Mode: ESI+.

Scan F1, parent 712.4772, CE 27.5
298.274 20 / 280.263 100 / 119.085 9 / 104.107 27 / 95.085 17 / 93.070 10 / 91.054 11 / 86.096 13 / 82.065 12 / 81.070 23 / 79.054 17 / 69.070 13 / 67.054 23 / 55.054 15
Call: By mass alone: 119.085 C9H11+, 104.107 C5H14NO+, 95.085 C7H11+, 93.070 C7H9+, 91.054 C7H7+, 86.096 C5H12N+, 82.065 C5H8N+, 81.070 C6H9+, 79.054 C6H7+, 69.070 C5H9+, 67.054 C5H7+, 55.054 C4H7+. Often a marker: 104.107 (choline); isomers are possible. Tentative formulas, best first: C42H66NO8+ (score 0.47, explains 93%).

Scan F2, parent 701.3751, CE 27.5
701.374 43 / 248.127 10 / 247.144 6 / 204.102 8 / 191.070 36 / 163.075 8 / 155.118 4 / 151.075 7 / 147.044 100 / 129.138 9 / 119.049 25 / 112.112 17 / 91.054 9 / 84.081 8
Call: By mass alone: 129.138 C7H17N2+, 112.112 C7H14N+, 91.054 C7H7+, 84.081 C5H10N+. Tentative formulas, best first: C36H53N4O10+ (score 0.17, explains 97%).

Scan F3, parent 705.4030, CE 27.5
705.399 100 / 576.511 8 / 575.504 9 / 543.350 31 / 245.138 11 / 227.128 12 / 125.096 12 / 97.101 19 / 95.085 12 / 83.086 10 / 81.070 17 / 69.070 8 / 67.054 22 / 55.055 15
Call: Neutral losses: C6H10O5 to 543.350. By mass alone: 125.096 C8H13O+, 97.101 C7H13+, 95.085 C7H11+, 83.086 C6H11+, 81.070 C6H9+, 69.070 C5H9+, 67.054 C5H7+, 55.055 C4H7+.

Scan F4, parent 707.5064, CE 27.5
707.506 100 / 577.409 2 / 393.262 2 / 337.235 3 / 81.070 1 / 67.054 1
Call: Tentative composition C39H72NaO9+.
Peak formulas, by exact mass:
707.506 C39H72NaO9+ precursor
337.235 C18H34NaO4+
81.070 C6H9+
67.054 C5H7+

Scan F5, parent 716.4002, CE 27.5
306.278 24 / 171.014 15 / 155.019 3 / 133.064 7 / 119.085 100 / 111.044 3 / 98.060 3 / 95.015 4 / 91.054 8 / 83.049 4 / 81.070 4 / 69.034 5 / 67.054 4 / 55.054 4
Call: Tentative formulas, best first: C39H58NO11+ (score 0.82, explains 96%). Assuming C39H58NO11+: main product ions: 306.278 C20H36NO+, 171.014 C3H7O8+, 133.064 C9H9O+, 119.085 C9H11+, 91.054 C7H7+, 83.049 C5H7O+, 81.070 C6H9+, 69.034 C4H5O+.

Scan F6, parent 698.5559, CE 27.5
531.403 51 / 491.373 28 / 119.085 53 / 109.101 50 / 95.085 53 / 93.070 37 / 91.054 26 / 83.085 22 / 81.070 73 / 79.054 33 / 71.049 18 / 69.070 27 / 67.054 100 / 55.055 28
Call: Tentative formulas, best first: C40H76NO8+ (score 0.84, explains 89%). Top candidate: [M+H]+ of C40H75NO8. Assuming C40H76NO8+: assigned ions: 119.085 C9H11+, 109.101 C8H13+, 95.085 C7H11+, 93.070 C7H9+, 91.054 C7H7+, 83.085 C6H11+, 81.070 C6H9+, 79.054 C6H7+, 71.049 C4H7O+, 69.070 C5H9+, 67.054 C5H7+, 55.055 C4H7+.

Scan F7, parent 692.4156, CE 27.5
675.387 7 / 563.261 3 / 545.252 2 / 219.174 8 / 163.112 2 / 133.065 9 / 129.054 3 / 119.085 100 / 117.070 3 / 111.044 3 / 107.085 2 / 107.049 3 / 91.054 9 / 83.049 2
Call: Tentative formulas, best first: C41H58NO8+ (score 0.76, explains 94%). Assuming C41H58NO8+: main product ions: 675.387 C41H55O8+, 219.174 C15H23O+, 133.065 C9H9O+, 119.085 C9H11+, 91.054 C7H7+.

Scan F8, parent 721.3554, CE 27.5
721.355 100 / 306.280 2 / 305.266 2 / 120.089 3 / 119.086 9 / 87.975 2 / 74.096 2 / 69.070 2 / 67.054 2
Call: By mass alone: 119.086 C9H11+, 74.096 C4H12N+, 69.070 C5H9+, 67.054 C5H7+.

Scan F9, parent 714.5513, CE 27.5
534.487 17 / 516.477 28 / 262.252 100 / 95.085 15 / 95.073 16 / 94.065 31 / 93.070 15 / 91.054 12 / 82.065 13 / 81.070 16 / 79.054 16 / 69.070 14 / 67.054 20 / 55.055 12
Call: Tentatively the lipid HexCer 34:2;O3 (C40H75NO9, [M+H]+).
Peak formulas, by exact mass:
534.487 C34H64NO3+ (loss of C6H12O6)
516.477 C34H62NO2+ (loss of C6H14O7)
262.252 C18H32N+
95.085 C7H11+
94.065 C6H8N+
93.070 C7H9+
91.054 C7H7+
82.065 C5H8N+
81.070 C6H9+
79.054 C6H7+
69.070 C5H9+
67.054 C5H7+
55.055 C4H7+

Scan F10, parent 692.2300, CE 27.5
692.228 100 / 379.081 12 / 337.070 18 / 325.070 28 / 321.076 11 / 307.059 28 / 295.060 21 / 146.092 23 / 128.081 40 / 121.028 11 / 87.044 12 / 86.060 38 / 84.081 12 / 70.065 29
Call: Tentative formulas, best first: C31H38N3O15+ (score 0.65, explains 97%). Top candidate: [M+H]+ of C31H37N3O15. Assuming C31H38N3O15+: main product ions: 379.081 C21H15O7+, 337.070 C19H13O6+, 325.070 C18H13O6+, 307.059 C18H11O5+, 295.060 C17H11O5+, 146.092 C5H12N3O2+, 128.081 C5H10N3O+, 121.028 C7H5O2+, 87.044 C4H7O2+, 86.060 C4H8NO+, 84.081 C5H10N+, 70.065 C4H8N+.

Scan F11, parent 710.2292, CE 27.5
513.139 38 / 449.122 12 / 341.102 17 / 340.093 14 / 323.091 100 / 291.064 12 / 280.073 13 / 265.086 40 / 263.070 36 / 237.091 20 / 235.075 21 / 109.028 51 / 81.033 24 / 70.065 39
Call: Tentative composition C32H40NO17+.
Peak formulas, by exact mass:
513.139 C26H25O11+ (loss of C6H15NO6)
341.102 C19H17O6+
340.093 C19H16O6+•
323.091 C19H15O5+
291.064 C18H11O4+
280.073 C17H12O4+•
265.086 C17H13O3+
263.070 C17H11O3+
237.091 C16H13O2+
235.075 C16H11O2+
109.028 C6H5O2+
81.033 C5H5O+

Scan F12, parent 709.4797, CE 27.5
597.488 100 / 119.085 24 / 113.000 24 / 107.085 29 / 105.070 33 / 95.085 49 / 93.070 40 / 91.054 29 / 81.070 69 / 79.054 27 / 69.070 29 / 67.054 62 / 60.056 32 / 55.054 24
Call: By mass alone: 119.085 C9H11+, 107.085 C8H11+, 105.070 C8H9+, 95.085 C7H11+, 93.070 C7H9+, 91.054 C7H7+, 81.070 C6H9+, 79.054 C6H7+, 69.070 C5H9+, 67.054 C5H7+, 55.054 C4H7+. Often a marker: 91.054 (benzyl or tropylium); isomers are possible.

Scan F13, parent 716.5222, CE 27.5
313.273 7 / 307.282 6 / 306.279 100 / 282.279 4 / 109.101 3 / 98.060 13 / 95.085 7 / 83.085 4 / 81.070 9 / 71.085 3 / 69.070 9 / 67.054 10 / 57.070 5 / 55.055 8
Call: Tentative composition C39H75NO8P+.
Peak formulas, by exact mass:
313.273 C19H37O3+
306.279 C20H36NO+
282.279 C18H36NO+
98.060 C5H8NO+
95.085 C7H11+
81.070 C6H9+
69.070 C5H9+
67.054 C5H7+
57.070 C4H9+
55.055 C4H7+

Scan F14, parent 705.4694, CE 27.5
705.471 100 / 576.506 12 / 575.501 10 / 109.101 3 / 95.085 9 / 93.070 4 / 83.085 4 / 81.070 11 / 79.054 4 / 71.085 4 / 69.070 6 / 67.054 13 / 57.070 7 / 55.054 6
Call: By mass alone: 109.101 C8H13+, 95.085 C7H11+, 93.070 C7H9+, 83.085 C6H11+, 81.070 C6H9+, 79.054 C6H7+, 71.085 C5H11+, 69.070 C5H9+, 67.054 C5H7+, 57.070 C4H9+, 55.054 C4H7+.

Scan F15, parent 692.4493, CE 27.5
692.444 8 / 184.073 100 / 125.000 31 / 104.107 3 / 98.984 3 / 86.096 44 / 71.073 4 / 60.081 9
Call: Tentative composition C35H67NO10P+.
Peak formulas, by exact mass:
692.444 C35H67NO10P+ precursor
184.073 C5H15NO4P+
125.000 C2H6O4P+
86.096 C5H12N+
60.081 C3H10N+

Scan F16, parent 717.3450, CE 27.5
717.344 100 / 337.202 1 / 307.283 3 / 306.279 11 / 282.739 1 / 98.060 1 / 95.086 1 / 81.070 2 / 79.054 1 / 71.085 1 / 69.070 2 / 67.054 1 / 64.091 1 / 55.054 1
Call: By mass alone: 98.060 C5H8NO+, 95.086 C7H11+, 81.070 C6H9+, 79.054 C6H7+, 71.085 C5H11+, 69.070 C5H9+, 67.054 C5H7+, 55.054 C4H7+.

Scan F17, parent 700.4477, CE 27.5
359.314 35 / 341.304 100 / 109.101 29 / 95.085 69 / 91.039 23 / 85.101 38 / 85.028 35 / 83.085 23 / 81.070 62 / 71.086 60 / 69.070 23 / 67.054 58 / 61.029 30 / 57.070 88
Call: Tentative composition C33H66NO14+.
Peak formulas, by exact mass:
359.314 C21H43O4+
341.304 C21H41O3+
109.101 C8H13+
95.085 C7H11+
91.039 C3H7O3+
85.101 C6H13+
85.028 C4H5O2+
83.085 C6H11+
81.070 C6H9+
71.086 C5H11+
69.070 C5H9+
67.054 C5H7+
61.029 C2H5O2+
57.070 C4H9+

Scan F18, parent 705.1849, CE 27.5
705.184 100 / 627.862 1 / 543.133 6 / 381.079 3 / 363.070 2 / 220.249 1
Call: Tentative composition C27H38NaO20+.
Peak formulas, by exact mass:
705.184 C27H38NaO20+ precursor
381.079 C15H18NaO10+
363.070 C17H15O9+
Possible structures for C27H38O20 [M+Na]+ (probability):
COc1cc(C(=O)OC2CC(O)(C(=O)O)CC(OC3OC(CO)C(OC4OC(CO)C(O)C(O)C4O)C(O)C3O)C2O)cc(O)c1O (in silico) (0.10)
something else (0.90)

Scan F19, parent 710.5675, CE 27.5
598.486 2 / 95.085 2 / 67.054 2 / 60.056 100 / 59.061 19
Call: By mass alone: 59.061 C2H7N2+. Tentative formulas, best first: C40H76N3O7+ (score 0.17, explains 93%).

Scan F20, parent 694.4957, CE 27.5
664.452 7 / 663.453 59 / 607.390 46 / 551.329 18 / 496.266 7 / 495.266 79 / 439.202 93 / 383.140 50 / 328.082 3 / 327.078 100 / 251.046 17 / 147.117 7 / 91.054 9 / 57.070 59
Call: Neutral losses: CH5N to 663.453. By mass alone: 147.117 C11H15+, 91.054 C7H7+, 57.070 C4H9+. Tentative formulas, best first: C43H69NO4P+ (score 0.15, explains 85%).

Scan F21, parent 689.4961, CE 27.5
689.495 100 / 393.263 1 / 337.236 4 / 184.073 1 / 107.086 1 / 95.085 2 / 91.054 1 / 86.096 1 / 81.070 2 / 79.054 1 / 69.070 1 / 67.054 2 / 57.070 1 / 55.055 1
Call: By mass alone: 107.086 C8H11+, 95.085 C7H11+, 91.054 C7H7+, 86.096 C5H12N+, 81.070 C6H9+, 79.054 C6H7+, 69.070 C5H9+, 67.054 C5H7+, 57.070 C4H9+, 55.055 C4H7+. Often a marker: 91.054 (benzyl or tropylium); isomers are possible.

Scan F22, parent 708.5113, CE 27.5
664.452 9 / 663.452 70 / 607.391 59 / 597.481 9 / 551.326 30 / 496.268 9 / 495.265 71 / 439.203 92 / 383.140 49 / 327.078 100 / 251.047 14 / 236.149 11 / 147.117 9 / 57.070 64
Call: Neutral losses: C2H7N to 663.452. By mass alone: 147.117 C11H15+, 57.070 C4H9+.

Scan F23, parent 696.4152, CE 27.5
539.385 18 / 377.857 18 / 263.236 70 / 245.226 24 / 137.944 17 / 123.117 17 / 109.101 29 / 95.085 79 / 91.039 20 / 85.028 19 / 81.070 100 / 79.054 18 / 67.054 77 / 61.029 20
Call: By mass alone: 123.117 C9H15+, 109.101 C8H13+, 95.085 C7H11+, 91.039 C3H7O3+, 85.028 C4H5O2+, 81.070 C6H9+, 79.054 C6H7+, 67.054 C5H7+, 61.029 C2H5O2+.

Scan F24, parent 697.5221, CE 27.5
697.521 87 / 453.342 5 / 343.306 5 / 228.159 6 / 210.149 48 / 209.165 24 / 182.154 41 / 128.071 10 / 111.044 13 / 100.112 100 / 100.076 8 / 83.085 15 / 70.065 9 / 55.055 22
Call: [M+H]+ of C36H68N6O7; best candidate, uncertain: NCCCCCCNC(=O)CCCCC(=O)NCCCCCCNC(=O)CCCCC(=O)NCCCCCCNC(=O)CCCCC(=O)O.
Peak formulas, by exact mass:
697.521 C36H69N6O7+ precursor
453.342 C24H45N4O4+
343.306 C18H39N4O2+
228.159 C12H22NO3+
210.149 C12H20NO2+
209.165 C12H21N2O+
182.154 C11H20NO+
128.071 C6H10NO2+
111.044 C6H7O2+
100.112 C6H14N+
100.076 C5H10NO+
83.085 C6H11+
70.065 C4H8N+
55.055 C4H7+
Possible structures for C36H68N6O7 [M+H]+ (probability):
NCCCCCCNC(=O)CCCCC(=O)NCCCCCCNC(=O)CCCCC(=O)NCCCCCCNC(=O)CCCCC(=O)O (0.67)
something else (0.33)

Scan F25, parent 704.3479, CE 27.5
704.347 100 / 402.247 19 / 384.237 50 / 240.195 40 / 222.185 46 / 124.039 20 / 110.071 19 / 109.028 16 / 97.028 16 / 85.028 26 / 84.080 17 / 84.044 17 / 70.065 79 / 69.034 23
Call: By mass alone: 124.039 C6H6NO2+, 110.071 C5H8N3+, 109.028 C6H5O2+, 97.028 C5H5O2+, 85.028 C4H5O2+, 84.080 C5H10N+, 84.044 C4H6NO+, 70.065 C4H8N+, 69.034 C4H5O+. Often a marker: 110.071 (histidine immonium), 84.080 (lysine or pipecolate immonium), 84.044 (glutamate or glutamine fragment); isomers are possible.

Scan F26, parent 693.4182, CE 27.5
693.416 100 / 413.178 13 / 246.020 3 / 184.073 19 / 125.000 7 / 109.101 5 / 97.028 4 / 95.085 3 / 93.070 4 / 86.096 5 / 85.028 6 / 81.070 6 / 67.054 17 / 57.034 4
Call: By mass alone: 109.101 C8H13+, 97.028 C5H5O2+, 95.085 C7H11+, 93.070 C7H9+, 86.096 C5H12N+, 85.028 C4H5O2+, 81.070 C6H9+, 67.054 C5H7+, 57.034 C3H5O+.

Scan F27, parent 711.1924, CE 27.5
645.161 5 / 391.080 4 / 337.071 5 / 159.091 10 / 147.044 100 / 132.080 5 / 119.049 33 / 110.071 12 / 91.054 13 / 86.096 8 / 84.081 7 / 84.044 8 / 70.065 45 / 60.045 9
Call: By mass alone: 159.091 C10H11N2+, 132.080 C9H10N+, 110.071 C5H8N3+, 91.054 C7H7+, 86.096 C5H12N+, 84.081 C5H10N+, 84.044 C4H6NO+, 70.065 C4H8N+, 60.045 C2H6NO+. Often a marker: 70.065 (proline immonium); isomers are possible. Tentative formulas, best first: C36H31N4O12+ (score 0.10, explains 100%).

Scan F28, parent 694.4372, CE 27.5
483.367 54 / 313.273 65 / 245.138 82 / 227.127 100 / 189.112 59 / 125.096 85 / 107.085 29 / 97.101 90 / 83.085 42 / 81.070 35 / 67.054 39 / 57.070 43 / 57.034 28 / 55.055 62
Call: Tentative formulas, best first: C34H64NO13+ (score 0.69, explains 100%). Top candidate: [M+NH4]+ of C34H60O13. Assuming C34H64NO13+: assigned ions: 483.367 C28H51O6+, 313.273 C19H37O3+, 245.138 C12H21O5+, 227.127 C12H19O4+, 189.112 C9H17O4+, 125.096 C8H13O+, 107.085 C8H11+, 97.101 C7H13+, 83.085 C6H11+, 81.070 C6H9+, 67.054 C5H7+, 57.070 C4H9+, 57.034 C3H5O+, 55.055 C4H7+.

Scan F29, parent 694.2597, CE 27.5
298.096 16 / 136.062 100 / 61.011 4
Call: Tentative formulas, best first: C27H44N5O14S+ (score 0.66, explains 94%). Top candidate: [M+H]+ of C27H43N5O14S. Assuming C27H44N5O14S+: peaks explained: 136.062 C5H6N5+, 61.011 C2H5S+.

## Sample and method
Source given for the study: Triticum aestivum
Instrument: Q Exactive
Data set: Reference metabolome of Triticum aestivum, several tissues, redundant spectra removed
